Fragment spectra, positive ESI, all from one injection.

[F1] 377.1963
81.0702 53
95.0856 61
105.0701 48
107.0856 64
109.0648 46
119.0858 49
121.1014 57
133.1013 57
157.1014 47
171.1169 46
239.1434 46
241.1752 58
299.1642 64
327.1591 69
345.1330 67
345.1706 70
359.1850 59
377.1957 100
Neutral losses: H2O to 359.1850, CH4O to 345.1706. Fragment formulas: 345.1706 C20H25O5+, 327.1591 C20H23O4+, 299.1642 C19H23O3+, 107.0856 C8H11+. Ion C21H29O6+, likely [M+H]+ of C21H28O6; structure open. Likely class: Prenol lipids. Confidence 0.85. Observed at 558 s.

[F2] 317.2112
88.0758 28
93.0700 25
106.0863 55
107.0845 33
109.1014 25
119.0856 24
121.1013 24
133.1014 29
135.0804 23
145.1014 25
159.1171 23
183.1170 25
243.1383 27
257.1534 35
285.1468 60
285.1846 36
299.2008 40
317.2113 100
Neutral losses: H2O to 299.2008, CH4O to 285.1846. Ion C20H29O3+, likely [M+H]+ of C20H28O3; structure open. Confidence 0.78. Observed at 613 s.

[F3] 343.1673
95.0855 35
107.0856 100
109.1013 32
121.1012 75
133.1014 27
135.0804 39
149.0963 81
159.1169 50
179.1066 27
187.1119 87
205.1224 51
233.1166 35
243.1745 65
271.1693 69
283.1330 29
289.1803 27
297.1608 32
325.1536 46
Neutral losses: CH2O2 to 297.1608. Ion formula probably C18H28ClO4+. This ion alone may not settle the call. Confidence 0.87. Observed at 597 s.

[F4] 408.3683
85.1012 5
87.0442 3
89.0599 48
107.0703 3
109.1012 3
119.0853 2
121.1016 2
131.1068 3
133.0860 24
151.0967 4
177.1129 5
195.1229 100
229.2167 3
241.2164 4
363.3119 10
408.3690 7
[M+NH4]+ of C22H46O5; a weak lead is 2-[2-[2-(2-tetradecoxyethoxy)ethoxy]ethoxy]ethanol, CCCCCCCCCCCCCCOCCOCCOCCOCCO or something close to it. Likely class: Organooxygen compounds. Confidence 0.60. Observed at 640 s.
Structure candidates for C22H46O5 [M+NH4]+, most likely first: 2-[2-[2-(2-tetradecoxyethoxy)ethoxy]ethoxy]ethanol, CCCCCCCCCCCCCCOCCOCCOCCOCCO: 0.60 | something else: 0.40

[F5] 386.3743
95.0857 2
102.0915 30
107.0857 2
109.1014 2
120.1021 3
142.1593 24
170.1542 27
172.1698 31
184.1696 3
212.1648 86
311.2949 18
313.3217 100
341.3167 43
Neutral losses: C2H7N to 341.3167. Ion formula probably C22H48N3O2+. A better scan would help confirm this. Confidence 0.84. Observed at 623 s.

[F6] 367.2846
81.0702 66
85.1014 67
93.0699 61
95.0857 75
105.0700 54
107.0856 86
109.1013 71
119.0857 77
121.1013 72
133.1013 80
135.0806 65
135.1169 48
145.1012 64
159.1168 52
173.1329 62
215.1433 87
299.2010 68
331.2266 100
Main product ions: 133.1013 C10H13+, 119.0857 C9H11+, 107.0856 C8H11+. Ion C22H39O4+, likely [M+H]+ of C22H38O4; structure open. Confidence 0.88. Observed at 611 s.

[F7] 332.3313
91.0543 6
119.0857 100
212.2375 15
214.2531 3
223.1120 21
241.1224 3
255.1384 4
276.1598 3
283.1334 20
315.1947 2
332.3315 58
[M]+ of C23H42N: Benzyl-dimethyl-tetradecylammonium, CCCCCCCCCCCCCC[N+](C)(C)Cc1ccccc1, or an isomer much like it. A better scan would help confirm this. Confidence 0.93. Observed at 602 s.
Structure candidates for C23H42N [M]+, most likely first: Benzyl-dimethyl-tetradecylammonium, CCCCCCCCCCCCCC[N+](C)(C)Cc1ccccc1: 0.93 | something else: 0.07

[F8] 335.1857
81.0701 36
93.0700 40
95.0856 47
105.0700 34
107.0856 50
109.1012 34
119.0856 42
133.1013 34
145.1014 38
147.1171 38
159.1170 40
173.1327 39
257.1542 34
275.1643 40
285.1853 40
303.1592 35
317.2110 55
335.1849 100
Neutral losses: CH4O to 303.1592, C2H4O2 to 275.1643, C6H10O5 to 173.1327. Ion formula C19H27O5+; adduct and structure open. Confidence 1.00. Observed at 580 s.

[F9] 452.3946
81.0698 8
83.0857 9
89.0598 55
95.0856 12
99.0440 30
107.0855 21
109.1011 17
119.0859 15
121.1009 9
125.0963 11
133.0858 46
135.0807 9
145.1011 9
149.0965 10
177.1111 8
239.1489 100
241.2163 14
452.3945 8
Fragments: 239.1489 C10H23O6+, 99.0440 C5H7O2+. Ion formula probably C24H54NO6+. Confidence 0.57. Observed at 640 s.
Structure candidates for C24H50O6 [M+NH4]+, most likely first: CCCCCCCCCCCCCCOCCOCCOCCOCCOCCO: 0.37 | something else: 0.63

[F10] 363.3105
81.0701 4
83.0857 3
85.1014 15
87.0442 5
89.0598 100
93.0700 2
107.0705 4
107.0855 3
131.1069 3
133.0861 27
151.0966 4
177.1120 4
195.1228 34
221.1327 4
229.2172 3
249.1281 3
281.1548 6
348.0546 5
Peaks explained: 195.1228 C8H19O5+, 151.0966 C6H15O4+, 107.0705 C4H11O3+, 87.0442 C4H7O2+, 85.1014 C6H13+. [M+H]+ of C20H42O5; a weak lead is 3,6,9,12-Tetraoxatetracosan-1-ol, CCCCCCCCCCCCOCCOCCOCCOCCO or something close to it. Likely class: Organooxygen compounds. Confidence 0.57. Observed at 639 s.
Structure candidates for C20H42O5 [M+H]+, most likely first: 3,6,9,12-Tetraoxatetracosan-1-ol, CCCCCCCCCCCCOCCOCCOCCOCCO: 0.29 | 2-[2-[2-[2-(3-methylundecoxy)ethoxy]ethoxy]ethoxy]ethanol, CCCCCCCCC(C)CCOCCOCCOCCOCCO: 0.03 | something else: 0.68

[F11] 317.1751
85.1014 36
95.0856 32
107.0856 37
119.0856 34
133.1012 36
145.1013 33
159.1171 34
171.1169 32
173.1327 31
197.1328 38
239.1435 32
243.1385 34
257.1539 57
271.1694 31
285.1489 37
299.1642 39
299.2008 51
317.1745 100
Neutral losses: H2O to 299.1642, CH4O to 285.1489, C2H4O2 to 257.1539, C6H10O4 to 171.1169. Fragment formulas: 299.1642 C19H23O3+, 257.1539 C17H21O2+. Ion C19H25O4+, likely [M+H]+ of C19H24O4; structure open. Confidence 0.72. Observed at 578 s.

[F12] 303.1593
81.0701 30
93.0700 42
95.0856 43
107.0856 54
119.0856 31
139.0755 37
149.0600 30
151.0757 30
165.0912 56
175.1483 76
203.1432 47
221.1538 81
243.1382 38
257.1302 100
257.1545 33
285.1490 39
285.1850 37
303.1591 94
Neutral losses: H2O to 285.1490, CH2O2 to 257.1545, C2H4O2 to 243.1382. Ion formula C18H23O4+; adduct and structure open. Confidence 1.00. Observed at 549 s.

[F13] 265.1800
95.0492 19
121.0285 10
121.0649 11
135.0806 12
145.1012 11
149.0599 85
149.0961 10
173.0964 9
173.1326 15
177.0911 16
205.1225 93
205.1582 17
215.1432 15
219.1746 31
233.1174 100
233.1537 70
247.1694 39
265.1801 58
Neutral losses: H2O to 247.1694, CH4O to 233.1537, CH2O2 to 219.1746, C2H4O2 to 205.1582. Assigned ions: 247.1694 C16H23O2+, 233.1537 C15H21O2+, 219.1746 C15H23O+, 205.1225 C13H17O2+, 149.0599 C9H9O2+, 95.0492 C6H7O+. Ion C16H25O3+, likely [M+H]+ of C16H24O3; structure open. Confidence 0.85. Observed at 574 s.

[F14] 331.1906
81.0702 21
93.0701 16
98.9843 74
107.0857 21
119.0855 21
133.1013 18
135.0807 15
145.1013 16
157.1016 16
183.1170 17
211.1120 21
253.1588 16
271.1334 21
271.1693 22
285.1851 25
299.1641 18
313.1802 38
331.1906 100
Neutral losses: H2O to 313.1802, CH4O to 299.1641, CH2O2 to 285.1851, C2H4O2 to 271.1693. Peaks explained: 313.1802 C20H25O3+, 285.1851 C19H25O2+, 271.1693 C18H23O2+, 271.1334 C17H19O3+, 211.1120 C15H15O+, 107.0857 C8H11+. Ion formula C20H27O4+; adduct and structure open. Confidence 1.00. Observed at 555 s.

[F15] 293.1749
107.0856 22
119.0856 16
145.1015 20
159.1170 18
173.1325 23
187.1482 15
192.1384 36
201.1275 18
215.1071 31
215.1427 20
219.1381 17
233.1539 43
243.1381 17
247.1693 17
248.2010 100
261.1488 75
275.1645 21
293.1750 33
Neutral losses: H2O to 275.1645, CH4O to 261.1488, CH2O2 to 247.1693, C2H4O2 to 233.1539. Ion formula C17H25O4+; adduct and structure open. Confidence 1.00. Observed at 571 s.

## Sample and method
Source given for the study: Ocean Environmental Samples
MS platform: Q Exactive
Study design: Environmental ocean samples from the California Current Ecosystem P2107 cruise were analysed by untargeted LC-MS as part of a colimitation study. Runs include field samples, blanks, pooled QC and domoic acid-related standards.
Method: Q Exactive
Data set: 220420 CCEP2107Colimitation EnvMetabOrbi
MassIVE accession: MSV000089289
